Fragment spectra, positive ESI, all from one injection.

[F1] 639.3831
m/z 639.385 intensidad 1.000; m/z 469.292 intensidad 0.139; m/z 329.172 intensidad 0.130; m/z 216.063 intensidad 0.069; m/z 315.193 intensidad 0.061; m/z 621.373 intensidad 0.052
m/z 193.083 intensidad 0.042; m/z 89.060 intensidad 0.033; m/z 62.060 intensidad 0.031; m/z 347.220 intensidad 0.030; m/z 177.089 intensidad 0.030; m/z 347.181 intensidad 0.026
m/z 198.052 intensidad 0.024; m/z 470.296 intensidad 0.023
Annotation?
Neutral losses: H2O to 621.373. By mass alone: 89.060 C4H9O2+, 62.060 C2H8NO+. Formula: undetermined. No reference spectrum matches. Elutes at 415 s.

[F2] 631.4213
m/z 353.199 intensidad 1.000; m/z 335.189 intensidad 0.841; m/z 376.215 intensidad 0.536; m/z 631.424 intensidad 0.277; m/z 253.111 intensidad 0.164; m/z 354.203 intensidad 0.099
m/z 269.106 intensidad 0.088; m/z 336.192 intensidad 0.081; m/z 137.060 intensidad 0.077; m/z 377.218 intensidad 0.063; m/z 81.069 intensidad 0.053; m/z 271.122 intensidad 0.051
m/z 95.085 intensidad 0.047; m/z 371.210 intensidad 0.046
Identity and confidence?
Best ion formula, uncertain: C37H59O8+. Another ion of the same compound would help confirm this. Elutes at 420 s.

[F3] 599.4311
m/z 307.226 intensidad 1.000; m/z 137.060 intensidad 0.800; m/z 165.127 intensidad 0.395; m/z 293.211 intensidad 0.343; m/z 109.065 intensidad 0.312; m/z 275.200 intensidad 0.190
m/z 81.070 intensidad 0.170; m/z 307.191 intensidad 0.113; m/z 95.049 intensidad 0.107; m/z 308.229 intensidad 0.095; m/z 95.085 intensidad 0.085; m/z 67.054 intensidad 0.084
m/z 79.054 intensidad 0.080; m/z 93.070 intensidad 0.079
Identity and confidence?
Best ion formula, uncertain: C37H59O6+. Another ion of the same compound would help confirm this. Estimated probability 0.80. Elutes at 431 s.
Peaks:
307.226: C19H31O3+
307.191: C18H27O4+
293.211: C18H29O3+
275.200: C18H27O2+
165.127: C11H17O+
137.060: C8H9O2+
109.065: C7H9O+
95.085: C7H11+
95.049: C6H7O+
93.070: C7H9+
81.070: C6H9+
79.054: C6H7+
67.054: C5H7+

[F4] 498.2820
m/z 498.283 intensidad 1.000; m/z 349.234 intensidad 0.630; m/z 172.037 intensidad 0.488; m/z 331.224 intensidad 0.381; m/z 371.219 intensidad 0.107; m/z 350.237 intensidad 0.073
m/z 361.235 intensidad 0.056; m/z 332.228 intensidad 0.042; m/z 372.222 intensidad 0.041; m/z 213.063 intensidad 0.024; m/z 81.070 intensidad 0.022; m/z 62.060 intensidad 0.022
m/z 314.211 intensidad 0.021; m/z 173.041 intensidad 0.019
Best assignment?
Best ion formula, uncertain: C27H41NNaO6+. Estimated probability 0.86. Elutes at 434 s.
Peaks:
498.283: C27H41NNaO6+ (precursor)
371.219: C21H32NaO4+ (C6H9NO2 lost)
361.235: C20H34NaO4+ (C7H7NO2 lost)
349.234: C19H34NaO4+ (C8H7NO2 lost)
331.224: C19H32NaO3+ (C8H9NO3 lost)
172.037: C8H7NNaO2+

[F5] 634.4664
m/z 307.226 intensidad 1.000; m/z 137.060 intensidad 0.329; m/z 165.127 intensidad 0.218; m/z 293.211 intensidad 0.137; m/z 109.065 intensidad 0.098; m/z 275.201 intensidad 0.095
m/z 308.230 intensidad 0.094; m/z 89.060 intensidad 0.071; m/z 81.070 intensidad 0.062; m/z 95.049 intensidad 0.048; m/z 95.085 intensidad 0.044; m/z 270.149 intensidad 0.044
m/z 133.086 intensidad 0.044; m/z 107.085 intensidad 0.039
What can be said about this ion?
Best ion formula, uncertain: C37H64NO7+. Estimated probability 0.63. Elutes at 435 s.
Peaks:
307.226: C19H31O3+
293.211: C18H29O3+
275.201: C18H27O2+
270.149: C17H20NO2+
165.127: C11H17O+
137.060: C8H9O2+
109.065: C7H9O+
95.085: C7H11+
95.049: C6H7O+
81.070: C6H9+

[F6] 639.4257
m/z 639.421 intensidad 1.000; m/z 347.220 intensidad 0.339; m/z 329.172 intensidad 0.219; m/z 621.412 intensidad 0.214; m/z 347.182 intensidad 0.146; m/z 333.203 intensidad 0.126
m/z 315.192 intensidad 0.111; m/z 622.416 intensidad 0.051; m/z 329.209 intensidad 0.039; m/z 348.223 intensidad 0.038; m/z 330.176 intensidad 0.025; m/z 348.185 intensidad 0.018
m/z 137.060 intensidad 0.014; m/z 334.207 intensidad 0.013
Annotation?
Likely formula C37H60O7 ([M+Na]+, ion C37H60NaO7+). Estimated probability 0.76. Elutes at 437 s.
Peaks:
639.421: C37H60NaO7+ (precursor)
621.412: C37H58NaO6+ (H2O lost)
347.220: C19H32NaO4+
347.182: C18H28NaO5+
333.203: C18H30NaO4+
329.209: C19H30NaO3+
329.172: C18H26NaO4+
315.192: C18H28NaO3+
137.060: C8H9O2+

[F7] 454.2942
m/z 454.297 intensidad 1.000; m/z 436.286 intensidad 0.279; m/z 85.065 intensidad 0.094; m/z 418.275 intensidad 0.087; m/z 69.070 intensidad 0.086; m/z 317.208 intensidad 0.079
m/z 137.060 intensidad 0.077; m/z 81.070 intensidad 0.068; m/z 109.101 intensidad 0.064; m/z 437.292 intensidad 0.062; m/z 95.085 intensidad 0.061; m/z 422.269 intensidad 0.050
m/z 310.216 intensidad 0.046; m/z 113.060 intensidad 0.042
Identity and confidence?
Best ion formula, uncertain: C28H40NO4+. Another ion of the same compound would help confirm this. Estimated probability 0.82. Elutes at 444 s.
Peaks:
454.297: C28H40NO4+ (precursor)
436.286: C28H38NO3+ (H2O lost)
422.269: C27H36NO3+ (CH4O lost)
310.216: C21H28NO+ (C7H12O3 lost)
137.060: C8H9O2+
113.060: C6H9O2+
109.101: C8H13+
95.085: C7H11+
85.065: C5H9O+
81.070: C6H9+
69.070: C5H9+

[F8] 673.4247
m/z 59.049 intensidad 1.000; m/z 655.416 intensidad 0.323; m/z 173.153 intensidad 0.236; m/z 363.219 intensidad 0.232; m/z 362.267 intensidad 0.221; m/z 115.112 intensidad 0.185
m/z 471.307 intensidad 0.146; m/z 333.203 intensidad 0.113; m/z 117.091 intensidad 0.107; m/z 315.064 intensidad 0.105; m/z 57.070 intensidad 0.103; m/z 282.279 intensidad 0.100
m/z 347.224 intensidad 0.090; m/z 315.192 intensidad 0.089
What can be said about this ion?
Neutral losses: H2O to 655.416. By mass alone: 173.153 C10H21O2+, 117.091 C6H13O2+, 115.112 C7H15O+, 59.049 C3H7O+, 57.070 C4H9+. Formula: undetermined. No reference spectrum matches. Elutes at 450 s.

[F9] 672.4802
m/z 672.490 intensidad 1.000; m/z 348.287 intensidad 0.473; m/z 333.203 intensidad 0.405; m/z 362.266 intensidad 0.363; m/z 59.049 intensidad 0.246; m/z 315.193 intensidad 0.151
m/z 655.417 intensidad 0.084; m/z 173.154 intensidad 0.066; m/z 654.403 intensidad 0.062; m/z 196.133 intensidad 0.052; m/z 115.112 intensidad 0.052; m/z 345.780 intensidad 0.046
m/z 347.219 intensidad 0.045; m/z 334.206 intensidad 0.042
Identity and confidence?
By mass alone: 173.154 C10H21O2+, 115.112 C7H15O+, 59.049 C3H7O+. Tentative formulas, best first: C38H67NNaO7+ (81% of fragment height). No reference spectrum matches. Elutes at 456 s.

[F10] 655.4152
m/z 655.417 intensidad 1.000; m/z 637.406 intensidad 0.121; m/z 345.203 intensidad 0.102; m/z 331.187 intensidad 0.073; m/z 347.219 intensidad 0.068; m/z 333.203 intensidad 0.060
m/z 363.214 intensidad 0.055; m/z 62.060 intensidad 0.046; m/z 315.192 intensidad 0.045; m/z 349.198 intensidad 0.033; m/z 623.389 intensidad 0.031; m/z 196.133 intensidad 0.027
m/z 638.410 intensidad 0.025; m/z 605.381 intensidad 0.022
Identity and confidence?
Neutral losses: H2O to 637.406, CH4O to 623.389. By mass alone: 62.060 C2H8NO+. Formula: undetermined. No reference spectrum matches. Elutes at 458 s.

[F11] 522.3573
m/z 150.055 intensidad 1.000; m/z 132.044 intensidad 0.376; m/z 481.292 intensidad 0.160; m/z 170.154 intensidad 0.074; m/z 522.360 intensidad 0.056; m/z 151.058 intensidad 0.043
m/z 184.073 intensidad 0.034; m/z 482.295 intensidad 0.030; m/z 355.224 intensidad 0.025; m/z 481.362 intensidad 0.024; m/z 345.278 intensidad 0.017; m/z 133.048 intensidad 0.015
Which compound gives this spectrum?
Tentative formulas, best first: C33H48NO4+ (64% of fragment height). Under C33H48NO4+: assigned ions: 170.154 C10H20NO+, 150.055 C8H8NO2+, 132.044 C8H6NO+. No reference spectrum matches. Elutes at 459 s.

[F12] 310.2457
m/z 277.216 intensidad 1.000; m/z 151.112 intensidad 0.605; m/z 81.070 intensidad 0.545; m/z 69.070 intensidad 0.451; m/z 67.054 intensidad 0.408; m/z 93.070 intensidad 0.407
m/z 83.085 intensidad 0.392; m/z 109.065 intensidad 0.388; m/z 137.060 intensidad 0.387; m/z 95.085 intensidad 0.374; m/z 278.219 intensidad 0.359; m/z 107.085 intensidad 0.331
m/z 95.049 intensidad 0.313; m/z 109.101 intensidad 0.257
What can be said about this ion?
By mass alone: 109.101 C8H13+, 109.065 C7H9O+, 107.085 C8H11+, 95.085 C7H11+, 95.049 C6H7O+, 93.070 C7H9+, 83.085 C6H11+, 81.070 C6H9+, 69.070 C5H9+, 67.054 C5H7+. Formula: undetermined. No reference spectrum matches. Elutes at 463 s.

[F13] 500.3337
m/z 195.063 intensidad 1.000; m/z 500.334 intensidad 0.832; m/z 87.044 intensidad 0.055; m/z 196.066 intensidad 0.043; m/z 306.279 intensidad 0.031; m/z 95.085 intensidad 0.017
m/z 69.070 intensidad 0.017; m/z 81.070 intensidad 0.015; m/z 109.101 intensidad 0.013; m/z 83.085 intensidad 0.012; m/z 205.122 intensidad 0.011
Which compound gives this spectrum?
Best ion formula, uncertain: C28H47NNaO5+. Another ion of the same compound would help confirm this. Estimated probability 0.69. Elutes at 464 s.
Peaks:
500.334: C28H47NNaO5+ (precursor)
195.063: C8H12NaO4+
87.044: C4H7O2+

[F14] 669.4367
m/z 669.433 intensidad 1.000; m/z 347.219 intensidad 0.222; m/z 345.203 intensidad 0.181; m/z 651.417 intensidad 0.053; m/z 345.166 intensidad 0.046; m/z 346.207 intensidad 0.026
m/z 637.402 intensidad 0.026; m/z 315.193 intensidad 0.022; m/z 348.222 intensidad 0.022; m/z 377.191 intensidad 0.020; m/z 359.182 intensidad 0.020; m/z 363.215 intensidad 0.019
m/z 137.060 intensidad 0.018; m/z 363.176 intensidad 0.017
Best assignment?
Formula: undetermined. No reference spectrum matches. Elutes at 465 s.

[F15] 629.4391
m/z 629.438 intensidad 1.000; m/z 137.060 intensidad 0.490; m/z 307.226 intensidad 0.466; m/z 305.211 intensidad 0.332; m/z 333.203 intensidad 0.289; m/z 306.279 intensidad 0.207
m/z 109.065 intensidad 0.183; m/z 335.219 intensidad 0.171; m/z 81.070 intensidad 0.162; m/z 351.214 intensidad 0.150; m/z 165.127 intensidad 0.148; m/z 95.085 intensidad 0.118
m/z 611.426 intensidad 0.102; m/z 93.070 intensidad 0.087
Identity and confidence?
Likely formula C36H62O7 ([M+Na]+, ion C36H62NaO7+). This scan alone may not settle the call. Estimated probability 0.73. Elutes at 467 s.
Peaks:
629.438: C36H62NaO7+ (precursor)
611.426: C36H60NaO6+ (H2O lost)
351.214: C18H32NaO5+
335.219: C18H32NaO4+
333.203: C18H30NaO4+
307.226: C19H31O3+
305.211: C19H29O3+
165.127: C11H17O+
137.060: C8H9O2+
109.065: C7H9O+
95.085: C7H11+
93.070: C7H9+
81.070: C6H9+

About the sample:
Sample origin: Alternaria
Acquired on: Q Exactive
Material: fungal culture extract
Method: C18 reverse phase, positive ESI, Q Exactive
Extract: ethyl acetate
Time: 3 weeks
Project: Chemical and Genetic Fungal Diversity
Tags: LCMS, ALTERNARIA
